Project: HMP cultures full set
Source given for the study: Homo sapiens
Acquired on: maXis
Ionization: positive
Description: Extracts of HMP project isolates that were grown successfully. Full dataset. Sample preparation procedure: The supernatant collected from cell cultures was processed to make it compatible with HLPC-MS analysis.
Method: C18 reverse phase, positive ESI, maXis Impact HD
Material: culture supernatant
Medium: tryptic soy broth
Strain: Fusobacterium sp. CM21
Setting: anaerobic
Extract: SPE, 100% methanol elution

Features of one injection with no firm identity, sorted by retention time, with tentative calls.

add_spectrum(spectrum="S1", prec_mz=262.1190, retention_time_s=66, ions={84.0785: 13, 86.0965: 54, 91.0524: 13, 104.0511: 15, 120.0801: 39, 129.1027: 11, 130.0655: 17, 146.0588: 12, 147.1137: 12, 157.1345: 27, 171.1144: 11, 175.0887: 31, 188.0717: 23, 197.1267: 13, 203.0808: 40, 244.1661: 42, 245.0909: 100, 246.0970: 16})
[M+H]+ of C13H15N3O3; a weak lead is Trp-gly, NC(Cc1c[nH]c2ccccc12)C(=O)NCC(=O)O or something close to it. This scan alone may not settle the call.
Possible structures for C13H15N3O3 [M+H]+ (probability): 0.26 Glycyl-tryptophan, NCC(=O)NC(Cc1c[nH]c2ccccc12)C(=O)O | 0.24 Trp-gly, NC(Cc1c[nH]c2ccccc12)C(=O)NCC(=O)O | 0.50 not listed
Assigned peaks: m/z 86.0965 C5H12N+ | m/z 120.0801 C8H10N+ | m/z 130.0655 C9H8N+ | m/z 146.0588 C9H8NO+ | m/z 203.0808 C11H11N2O2+ (loss of C2H5NO) | m/z 245.0909 C13H13N2O3+ (loss of NH3)

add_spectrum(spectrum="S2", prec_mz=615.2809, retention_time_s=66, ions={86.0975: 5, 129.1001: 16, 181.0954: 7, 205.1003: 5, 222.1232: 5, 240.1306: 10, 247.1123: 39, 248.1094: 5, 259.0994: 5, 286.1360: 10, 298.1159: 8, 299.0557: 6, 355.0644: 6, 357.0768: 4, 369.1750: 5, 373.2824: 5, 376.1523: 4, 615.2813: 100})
C26H43N6O9S+; most likely C26H42N6O9S as [M+H]+. No structure assigned. This scan alone may not settle the call.
Assigned peaks: m/z 222.1232 C11H16N3O2+ | m/z 240.1306 C6H18N5O5+ | m/z 248.1094 C14H18NOS+ | m/z 615.2813 C26H43N6O9S+ (precursor)

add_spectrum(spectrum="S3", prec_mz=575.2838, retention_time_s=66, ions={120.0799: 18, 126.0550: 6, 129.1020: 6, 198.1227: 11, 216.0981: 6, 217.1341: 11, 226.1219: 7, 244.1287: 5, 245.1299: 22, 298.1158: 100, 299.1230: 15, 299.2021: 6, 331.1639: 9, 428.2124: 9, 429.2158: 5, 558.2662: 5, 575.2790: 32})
[M+H]+ of C27H38N6O8; a weak lead is NC(=O)CCC(NC(=O)C1CCCN1C(=O)C1CCCN1C(=O)C(N)Cc1ccccc1)C(=O)NC(CO)C(=O)O or something close to it. Class: Polypeptides. This scan alone may not settle the call.
Possible structures for C27H38N6O8 [M+H]+ (probability): 0.66 NC(=O)CCC(NC(=O)C1CCCN1C(=O)C1CCCN1C(=O)C(N)Cc1ccccc1)C(=O)NC(CO)C(=O)O | 0.34 not listed
Assigned peaks: m/z 120.0799 C8H10N+ | m/z 126.0550 C6H8NO2+ | m/z 129.1020 C6H13N2O+ | m/z 198.1227 C9H16N3O2+ | m/z 216.0981 C8H14N3O4+ | m/z 217.1341 C13H17N2O+ | m/z 226.1219 C15H16NO+ | m/z 244.1287 C10H18N3O4+ | m/z 331.1639 C18H23N2O4+ | m/z 428.2124 C18H30N5O7+ | m/z 575.2790 C27H39N6O8+ (precursor)

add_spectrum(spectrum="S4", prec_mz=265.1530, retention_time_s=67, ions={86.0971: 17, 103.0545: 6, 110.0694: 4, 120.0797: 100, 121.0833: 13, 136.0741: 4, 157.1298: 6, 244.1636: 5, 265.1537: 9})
C14H21N2O3+; most likely C14H20N2O3 as [M+H]+. No structure assigned. This scan alone may not settle the call.
Assigned peaks: m/z 86.0971 C5H12N+ | m/z 103.0545 C8H7+ | m/z 120.0797 C8H10N+ | m/z 265.1537 C14H21N2O3+ (precursor)

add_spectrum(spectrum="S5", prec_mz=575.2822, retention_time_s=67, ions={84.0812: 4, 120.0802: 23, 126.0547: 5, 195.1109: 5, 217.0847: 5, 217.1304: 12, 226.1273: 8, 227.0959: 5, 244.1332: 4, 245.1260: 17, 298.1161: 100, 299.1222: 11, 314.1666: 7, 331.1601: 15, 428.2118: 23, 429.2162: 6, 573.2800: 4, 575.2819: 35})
[M+H]+ of C27H38N6O8; a weak lead is NC(=O)CCC(NC(=O)C1CCCN1C(=O)C1CCCN1C(=O)C(N)Cc1ccccc1)C(=O)NC(CO)C(=O)O or something close to it. Class: Polypeptides. This scan alone may not settle the call.
Possible structures for C27H38N6O8 [M+H]+ (probability): 0.67 NC(=O)CCC(NC(=O)C1CCCN1C(=O)C1CCCN1C(=O)C(N)Cc1ccccc1)C(=O)NC(CO)C(=O)O | 0.33 not listed
Assigned peaks: m/z 84.0812 C5H10N+ | m/z 120.0802 C8H10N+ | m/z 126.0547 C6H8NO2+ | m/z 217.0847 C13H13O3+ | m/z 226.1273 C8H20NO6+ | m/z 244.1332 C15H18NO2+ | m/z 331.1601 C13H23N4O6+ | m/z 428.2118 C18H30N5O7+

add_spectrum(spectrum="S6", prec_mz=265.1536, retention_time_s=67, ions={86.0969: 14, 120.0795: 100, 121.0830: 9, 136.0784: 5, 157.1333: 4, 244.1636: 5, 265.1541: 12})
C14H21N2O3+; most likely C14H20N2O3 as [M+H]+. No structure assigned. This scan alone may not settle the call.
Possible structures for C14H20N2O3 [M+H]+ (probability): 0.15 Phenylalanylvaline, CC(C)C(NC(=O)C(N)Cc1ccccc1)C(=O)O | 0.85 not listed
Assigned peaks: m/z 86.0969 C5H12N+ | m/z 120.0795 C8H10N+ | m/z 157.1333 C8H17N2O+ | m/z 265.1541 C14H21N2O3+ (precursor)

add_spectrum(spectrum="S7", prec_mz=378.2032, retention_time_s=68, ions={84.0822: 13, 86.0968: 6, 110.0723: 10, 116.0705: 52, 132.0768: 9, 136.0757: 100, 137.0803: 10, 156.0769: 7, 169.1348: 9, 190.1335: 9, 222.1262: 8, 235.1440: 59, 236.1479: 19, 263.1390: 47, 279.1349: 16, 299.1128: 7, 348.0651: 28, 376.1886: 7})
Ion formula probably C19H28N3O5+.
Possible structures for C19H27N3O5 [M+H]+ (probability): 0.32 Val-Tyr-Pro, CC(C)C(N)C(=O)NC(Cc1ccc(O)cc1)C(=O)N1CCCC1C(=O)O | 0.12 Tyr-Val-Pro, CC(C)C(NC(=O)C(N)Cc1ccc(O)cc1)C(=O)N1CCCC1C(=O)O | 0.56 not listed
Assigned peaks: m/z 86.0968 C5H12N+ | m/z 116.0705 C5H10NO2+ | m/z 132.0768 C4H10N3O2+ | m/z 136.0757 C8H10NO+ | m/z 156.0769 C6H10N3O2+ | m/z 190.1335 C11H16N3+ | m/z 222.1262 C16H16N+ | m/z 235.1440 C13H19N2O2+ | m/z 263.1390 C14H19N2O3+ | m/z 279.1349 C14H19N2O4+ (loss of C5H9NO)

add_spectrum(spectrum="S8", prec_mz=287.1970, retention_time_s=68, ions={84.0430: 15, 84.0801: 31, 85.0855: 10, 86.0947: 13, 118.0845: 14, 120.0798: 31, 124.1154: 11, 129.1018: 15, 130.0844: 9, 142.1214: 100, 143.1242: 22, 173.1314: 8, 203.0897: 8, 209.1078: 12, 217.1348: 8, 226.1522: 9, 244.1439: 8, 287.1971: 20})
C14H27N2O4+; most likely C14H26N2O4 as [M+H]+. No structure assigned. This scan alone may not settle the call.
Assigned peaks: m/z 84.0430 C4H6NO+ | m/z 84.0801 C5H10N+ | m/z 120.0798 C8H10N+ | m/z 129.1018 C6H13N2O+ | m/z 142.1214 C8H16NO+ | m/z 173.1314 C13H17+ | m/z 287.1971 C14H27N2O4+ (precursor)

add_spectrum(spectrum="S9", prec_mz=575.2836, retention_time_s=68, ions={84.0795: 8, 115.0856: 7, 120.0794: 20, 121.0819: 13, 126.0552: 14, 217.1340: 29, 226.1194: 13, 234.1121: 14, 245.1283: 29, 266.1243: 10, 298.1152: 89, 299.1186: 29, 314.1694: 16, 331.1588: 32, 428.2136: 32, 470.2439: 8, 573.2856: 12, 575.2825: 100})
[M+H]+ of C27H38N6O8; a weak lead is NC(=O)CCC(NC(=O)C1CCCN1C(=O)C1CCCN1C(=O)C(N)Cc1ccccc1)C(=O)NC(CO)C(=O)O or something close to it. Class: Polypeptides. This scan alone may not settle the call.
Possible structures for C27H38N6O8 [M+H]+ (probability): 0.66 NC(=O)CCC(NC(=O)C1CCCN1C(=O)C1CCCN1C(=O)C(N)Cc1ccccc1)C(=O)NC(CO)C(=O)O | 0.34 not listed
Assigned peaks: m/z 84.0795 C5H10N+ | m/z 115.0856 C5H11N2O+ | m/z 120.0794 C8H10N+ | m/z 126.0552 C6H8NO2+ | m/z 217.1340 C13H17N2O+ | m/z 234.1121 C13H16NO3+ | m/z 245.1283 C14H17N2O2+ | m/z 314.1694 C14H24N3O5+ | m/z 575.2825 C27H39N6O8+ (precursor)

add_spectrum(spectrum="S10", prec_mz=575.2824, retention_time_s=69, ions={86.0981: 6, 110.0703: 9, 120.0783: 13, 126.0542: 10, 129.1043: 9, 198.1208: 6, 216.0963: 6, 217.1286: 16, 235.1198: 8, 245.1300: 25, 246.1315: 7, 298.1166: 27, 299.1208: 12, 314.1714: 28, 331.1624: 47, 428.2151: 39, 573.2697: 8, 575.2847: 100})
[M+H]+ of C27H38N6O8; a weak lead is NC(=O)CCC(NC(=O)C1CCCN1C(=O)C1CCCN1C(=O)C(N)Cc1ccccc1)C(=O)NC(CO)C(=O)O or something close to it. Class: Polypeptides. This scan alone may not settle the call.
Possible structures for C27H38N6O8 [M+H]+ (probability): 0.65 NC(=O)CCC(NC(=O)C1CCCN1C(=O)C1CCCN1C(=O)C(N)Cc1ccccc1)C(=O)NC(CO)C(=O)O | 0.35 not listed
Assigned peaks: m/z 110.0703 C5H8N3+ | m/z 126.0542 C6H8NO2+ | m/z 198.1208 C7H14N6O+• | m/z 216.0963 C8H14N3O4+ | m/z 217.1286 C8H17N4O3+ | m/z 245.1300 C19H17+ | m/z 314.1714 C14H24N3O5+ | m/z 575.2847 C27H39N6O8+ (precursor)

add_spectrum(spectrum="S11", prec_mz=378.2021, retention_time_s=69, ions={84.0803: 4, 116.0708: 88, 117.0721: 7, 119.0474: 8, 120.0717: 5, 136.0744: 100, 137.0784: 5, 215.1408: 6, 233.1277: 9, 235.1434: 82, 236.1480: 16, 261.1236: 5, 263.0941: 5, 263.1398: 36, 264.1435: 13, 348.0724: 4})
[M+H]+ of C19H27N3O5; a weak lead is Tyr-Val-Pro, CC(C)C(NC(=O)C(N)Cc1ccc(O)cc1)C(=O)N1CCCC1C(=O)O or something close to it. Class: Carboxylic acids and derivatives.
Possible structures for C19H27N3O5 [M+H]+ (probability): 0.69 Tyr-Val-Pro, CC(C)C(NC(=O)C(N)Cc1ccc(O)cc1)C(=O)N1CCCC1C(=O)O | 0.12 Val-Tyr-Pro, CC(C)C(N)C(=O)NC(Cc1ccc(O)cc1)C(=O)N1CCCC1C(=O)O | 0.19 not listed
Assigned peaks: m/z 84.0803 C5H10N+ | m/z 116.0708 C5H10NO2+ | m/z 136.0744 C8H10NO+ | m/z 233.1277 C13H17N2O2+ | m/z 235.1434 C13H19N2O2+ | m/z 261.1236 C14H17N2O3+ | m/z 263.1398 C14H19N2O3+

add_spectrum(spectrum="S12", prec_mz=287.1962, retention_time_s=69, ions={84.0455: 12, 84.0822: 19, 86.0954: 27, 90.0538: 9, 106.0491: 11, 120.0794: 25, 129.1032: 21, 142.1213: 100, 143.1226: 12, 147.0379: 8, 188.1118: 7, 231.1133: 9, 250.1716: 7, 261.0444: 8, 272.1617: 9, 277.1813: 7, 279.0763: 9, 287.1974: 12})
C14H27N2O4+; most likely C14H26N2O4 as [M+H]+. No structure assigned.
Assigned peaks: m/z 86.0954 C5H12N+ | m/z 90.0538 C3H8NO2+ | m/z 106.0491 C3H8NO3+ | m/z 120.0794 C8H10N+ | m/z 142.1213 C8H16NO+ | m/z 287.1974 C14H27N2O4+ (precursor)

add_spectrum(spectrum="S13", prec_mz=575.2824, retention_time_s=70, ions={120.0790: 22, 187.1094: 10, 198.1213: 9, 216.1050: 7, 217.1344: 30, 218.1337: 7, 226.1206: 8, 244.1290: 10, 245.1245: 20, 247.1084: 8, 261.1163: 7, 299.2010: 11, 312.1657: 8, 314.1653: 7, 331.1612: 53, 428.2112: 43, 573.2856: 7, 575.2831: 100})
[M+H]+ of C27H38N6O8; a weak lead is NC(=O)CCC(NC(=O)C1CCCN1C(=O)C1CCCN1C(=O)C(N)Cc1ccccc1)C(=O)NC(CO)C(=O)O or something close to it. Class: Polypeptides. This scan alone may not settle the call.
Possible structures for C27H38N6O8 [M+H]+ (probability): 0.65 NC(=O)CCC(NC(=O)C1CCCN1C(=O)C1CCCN1C(=O)C(N)Cc1ccccc1)C(=O)NC(CO)C(=O)O | 0.35 not listed
Assigned peaks: m/z 187.1094 C11H13N3+• | m/z 198.1213 C7H14N6O+• | m/z 217.1344 C13H17N2O+ | m/z 244.1290 C10H18N3O4+ | m/z 245.1245 C9H17N4O4+ | m/z 247.1084 C13H15N2O3+ | m/z 331.1612 C13H23N4O6+ | m/z 428.2112 C18H30N5O7+ | m/z 575.2831 C27H39N6O8+ (precursor)

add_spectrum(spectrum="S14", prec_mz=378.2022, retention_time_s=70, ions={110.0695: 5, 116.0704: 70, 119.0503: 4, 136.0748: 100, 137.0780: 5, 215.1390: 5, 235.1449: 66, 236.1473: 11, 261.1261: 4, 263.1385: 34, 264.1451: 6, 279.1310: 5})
[M+H]+ of C19H27N3O5; a weak lead is Tyr-Val-Pro, CC(C)C(NC(=O)C(N)Cc1ccc(O)cc1)C(=O)N1CCCC1C(=O)O or something close to it. Class: Carboxylic acids and derivatives.
Possible structures for C19H27N3O5 [M+H]+ (probability): 0.70 Tyr-Val-Pro, CC(C)C(NC(=O)C(N)Cc1ccc(O)cc1)C(=O)N1CCCC1C(=O)O | 0.12 Val-Tyr-Pro, CC(C)C(N)C(=O)NC(Cc1ccc(O)cc1)C(=O)N1CCCC1C(=O)O | 0.18 not listed
Assigned peaks: m/z 116.0704 C5H10NO2+ | m/z 136.0748 C8H10NO+ | m/z 215.1390 C10H19N2O3+ | m/z 235.1449 C13H19N2O2+ | m/z 263.1385 C14H19N2O3+

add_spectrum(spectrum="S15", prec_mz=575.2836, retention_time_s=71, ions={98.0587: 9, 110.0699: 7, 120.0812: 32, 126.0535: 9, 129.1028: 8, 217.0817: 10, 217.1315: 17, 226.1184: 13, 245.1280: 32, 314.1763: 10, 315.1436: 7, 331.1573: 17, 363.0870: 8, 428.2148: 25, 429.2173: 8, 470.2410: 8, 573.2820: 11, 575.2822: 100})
[M+H]+ of C27H38N6O8; a weak lead is NC(=O)CCC(NC(=O)C1CCCN1C(=O)C1CCCN1C(=O)C(N)Cc1ccccc1)C(=O)NC(CO)C(=O)O or something close to it. Class: Polypeptides. This scan alone may not settle the call.
Possible structures for C27H38N6O8 [M+H]+ (probability): 0.64 NC(=O)CCC(NC(=O)C1CCCN1C(=O)C1CCCN1C(=O)C(N)Cc1ccccc1)C(=O)NC(CO)C(=O)O | 0.36 not listed
Assigned peaks: m/z 110.0699 C5H8N3+ | m/z 120.0812 C8H10N+ | m/z 129.1028 C6H13N2O+ | m/z 226.1184 C10H16N3O3+ | m/z 245.1280 C14H17N2O2+ | m/z 331.1573 C8H23N6O8+ | m/z 470.2410 C24H32N5O5+ | m/z 575.2822 C27H39N6O8+ (precursor)
